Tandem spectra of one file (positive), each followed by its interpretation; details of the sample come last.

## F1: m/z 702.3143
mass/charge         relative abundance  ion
70.065              42                  C4H8N+
86.097              61                  C5H12N+
98.060              22                  C5H8NO+
102.055             94                  C4H8NO2+
104.053             30                  C4H10NS+
146.064             84                  C6H12NOS+
173.092             87                  C7H13N2O3+
174.059             100                 C7H12NO2S+
197.130             33                  C10H17N2O2+
303.102             77
Call: Tentative composition C29H48N7O11S+. RT = 319 s.
Chance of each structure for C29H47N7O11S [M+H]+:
- CSCCC(NC(C)=O)C(=O)NC(CCC(=O)O)C(=O)NC(CC(C)C)C(=O)NC(CC(N)=O)C(=O)N1CCCC1C(=O)NCC(=O)O (in silico) 0.08
- CCC(C)C(NC(=O)C(CCC(=O)O)NC(=O)C(CCSC)NC(C)=O)C(=O)NC(CC(N)=O)C(=O)N1CCCC1C(=O)NCC(=O)O (in silico) 0.03
- not listed 0.89

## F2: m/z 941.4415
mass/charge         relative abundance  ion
70.065              51                  C4H8N+
86.097              25                  C5H12N+
102.055             60                  C4H8NO2+
146.063             47                  C6H12NOS+
155.082             41                  C7H11N2O2+
174.059             78                  C7H12NO2S+
187.108             100                 C8H15N2O3+
226.118             34                  C10H16N3O3+
303.101             54
412.219             49
Call: Tentative composition C40H65N10O14S+. RT = 343 s

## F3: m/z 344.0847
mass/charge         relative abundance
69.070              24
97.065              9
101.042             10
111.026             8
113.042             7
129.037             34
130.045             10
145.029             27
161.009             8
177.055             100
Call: Fragments with one fitting formula: 97.065 C6H9O+, 69.070 C5H9+. RT = 391 s

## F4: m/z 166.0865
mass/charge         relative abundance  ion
102.022             8
120.081             100                 C8H10N+ phenylalanine immonium
124.088             5
138.091             34                  C8H12NO+
142.967             14
166.086             71                  C9H12NO2+ (precursor)
Call: Likely Phenylalanine, NC(Cc1ccccc1)C(=O)O (C9H11NO2, [M+H]+). Class: Carboxylic acids and derivatives. RT = 400 s.
Chance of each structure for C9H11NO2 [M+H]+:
- Phenylalanine, NC(Cc1ccccc1)C(=O)O 0.86
- not listed 0.14

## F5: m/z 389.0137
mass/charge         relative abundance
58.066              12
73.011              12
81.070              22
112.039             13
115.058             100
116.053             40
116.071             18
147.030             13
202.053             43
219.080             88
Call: Fragments with one fitting formula: 116.071 C5H10NO2+, 112.039 C5H6NO2+, 81.070 C6H9+, 58.066 C3H8N+. RT = 434 s

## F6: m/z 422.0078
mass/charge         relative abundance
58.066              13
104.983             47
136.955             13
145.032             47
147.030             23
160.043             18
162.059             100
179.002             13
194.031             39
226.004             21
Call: Fragments with one fitting formula: 58.066 C3H8N+. RT = 438 s

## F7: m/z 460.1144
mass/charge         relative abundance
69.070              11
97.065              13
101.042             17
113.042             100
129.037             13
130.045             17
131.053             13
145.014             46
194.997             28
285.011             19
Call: Fragments with one fitting formula: 97.065 C6H9O+, 69.070 C5H9+. RT = 490 s

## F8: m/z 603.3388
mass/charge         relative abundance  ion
55.055              13                  C4H7+
97.101              49                  C7H13+
107.086             14                  C8H11+
125.096             74                  C8H13O+
153.091             20                  C9H13O2+
171.102             26                  C9H15O3+
189.112             45                  C9H17O4+
227.128             100                 C12H19O4+
397.223             39                  C21H33O7+
415.233             46                  C21H35O8+
Call: Tentative composition C30H51O12+. RT = 630 s

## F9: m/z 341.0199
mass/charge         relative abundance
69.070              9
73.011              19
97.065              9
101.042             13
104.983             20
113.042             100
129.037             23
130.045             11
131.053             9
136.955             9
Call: Fragments with one fitting formula: 97.065 C6H9O+, 69.070 C5H9+. RT = 674 s

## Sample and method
Instrument: Q Exactive
Study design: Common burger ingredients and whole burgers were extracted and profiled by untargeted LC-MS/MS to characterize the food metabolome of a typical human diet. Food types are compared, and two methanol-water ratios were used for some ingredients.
Material: Onions
Method: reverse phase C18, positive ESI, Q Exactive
Extract: methanol-water 1:1
Project: Burger ingredients common human diet
